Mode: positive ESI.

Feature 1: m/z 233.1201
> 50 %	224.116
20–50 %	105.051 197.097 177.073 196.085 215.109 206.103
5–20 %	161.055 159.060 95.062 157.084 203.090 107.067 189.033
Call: Neutral losses: H2O to 215.109. tR 280 s.

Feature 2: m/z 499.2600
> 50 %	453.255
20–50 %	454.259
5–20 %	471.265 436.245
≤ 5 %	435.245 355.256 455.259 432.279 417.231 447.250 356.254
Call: Neutral losses: CO to 471.265, CH2O2 to 453.255. tR 282 s.

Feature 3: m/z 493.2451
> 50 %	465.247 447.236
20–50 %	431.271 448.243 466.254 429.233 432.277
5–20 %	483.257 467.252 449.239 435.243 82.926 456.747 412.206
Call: Best ion formula, uncertain: C27H33N4O5+. A better scan would help confirm this. tR 283 s.

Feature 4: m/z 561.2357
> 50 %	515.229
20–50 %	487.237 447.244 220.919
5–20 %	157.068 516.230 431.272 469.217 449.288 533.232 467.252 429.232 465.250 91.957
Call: Best ion formula, uncertain: C29H37O11+. A better scan would help confirm this. Some main peaks are unassigned, so the spectrum may be mixed. tR 284 s.

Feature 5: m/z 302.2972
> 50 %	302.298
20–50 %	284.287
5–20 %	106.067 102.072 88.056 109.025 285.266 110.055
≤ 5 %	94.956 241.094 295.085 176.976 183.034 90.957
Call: Neutral losses: H2O to 284.287. tR 289 s.

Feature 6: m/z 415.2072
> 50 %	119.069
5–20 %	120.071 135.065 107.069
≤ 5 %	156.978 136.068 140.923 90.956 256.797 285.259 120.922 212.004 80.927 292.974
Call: Best ion formula, uncertain: C22H32NaO6+. A better scan would help confirm this. tR 316 s.

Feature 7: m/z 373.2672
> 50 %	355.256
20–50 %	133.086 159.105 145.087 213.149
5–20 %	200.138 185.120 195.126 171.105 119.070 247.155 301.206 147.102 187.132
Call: Best ion formula, uncertain: C19H37N2O5+. A better scan would help confirm this. (p = 0.65). tR 324 s.
Fragment ions: 247.155 = C12H23O5+; 213.149 = C12H21O3+; 195.126 = C11H17NO2+•; 187.132 = C10H19O3+; 185.120 = C13H15N+•; 171.105 = C12H13N+•; 159.105 = C11H13N+•; 147.102 = C7H15O3+; 145.087 = C7H13O3+; 119.070 = C5H11O3+
Structure candidates for C19H36N2O5 [M+H]+, most likely first: Lipoxamycin, CC(C)CCCC(=O)CCCCCCC(=O)CCN(O)C(=O)C(N)CO: 0.27; 2-amino-N-(3,10-dioxohexadecyl)-N,3-dihydroxypropanamide, CCCCCCC(=O)CCCCCCC(=O)CCN(O)C(=O)C(N)CO: 0.09; not listed: 0.64

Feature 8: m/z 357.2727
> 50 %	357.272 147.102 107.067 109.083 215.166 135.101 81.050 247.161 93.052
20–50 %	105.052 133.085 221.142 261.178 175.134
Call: Small ions: 147.102 C7H15O3+, 135.101 C6H15O3+. tR 338 s.

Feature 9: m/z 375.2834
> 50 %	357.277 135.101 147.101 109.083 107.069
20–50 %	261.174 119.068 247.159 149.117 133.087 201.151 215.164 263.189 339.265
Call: Small ions: 149.117 C7H17O3+, 135.101 C6H15O3+, 133.087 C6H13O3+. Possible markers: 133.087 (polyethylene glycol unit). tR 338 s.

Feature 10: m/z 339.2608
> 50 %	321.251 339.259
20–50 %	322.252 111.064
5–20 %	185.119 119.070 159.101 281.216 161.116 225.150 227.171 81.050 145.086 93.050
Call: Neutral losses: H2O to 321.251. Small ions: 145.086 C7H13O3+, 119.070 C5H11O3+. tR 343 s.

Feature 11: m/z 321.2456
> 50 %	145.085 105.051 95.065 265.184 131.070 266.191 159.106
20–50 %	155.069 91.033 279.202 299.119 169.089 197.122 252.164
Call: Neutral losses: C4H8 to 265.184. tR 347 s.

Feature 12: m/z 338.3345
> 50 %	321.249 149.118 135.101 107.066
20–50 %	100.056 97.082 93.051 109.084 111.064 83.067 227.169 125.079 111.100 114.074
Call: Small ions: 135.101 C6H15O3+. tR 350 s.

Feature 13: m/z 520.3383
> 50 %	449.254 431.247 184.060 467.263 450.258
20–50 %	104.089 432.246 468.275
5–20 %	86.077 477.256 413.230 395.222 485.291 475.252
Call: Composition C26H51NO7P+; not identified further. A better scan would help confirm this. tR 351 s.

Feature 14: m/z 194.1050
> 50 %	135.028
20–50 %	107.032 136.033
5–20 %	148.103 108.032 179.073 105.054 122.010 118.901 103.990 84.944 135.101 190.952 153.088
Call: No annotation. tR 352 s.

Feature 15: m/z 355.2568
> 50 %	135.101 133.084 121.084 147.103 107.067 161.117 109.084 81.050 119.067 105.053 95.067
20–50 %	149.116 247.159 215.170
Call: Small ions: 161.117 C8H17O3+, 149.116 C7H17O3+, 135.101 C6H15O3+. tR 356 s.

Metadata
MS platform: maXis
Study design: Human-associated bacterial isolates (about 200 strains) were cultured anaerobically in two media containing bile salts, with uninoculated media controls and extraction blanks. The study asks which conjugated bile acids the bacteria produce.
Run details: run type: medium control; strain: Prevotella denticola DNF00960; medium: reinforced clostridial medium with bile salts; extract: methanol; time: 72 h anaerobic incubation; method: polar C18 reverse phase, positive ESI, maXis Q-ToF
Project: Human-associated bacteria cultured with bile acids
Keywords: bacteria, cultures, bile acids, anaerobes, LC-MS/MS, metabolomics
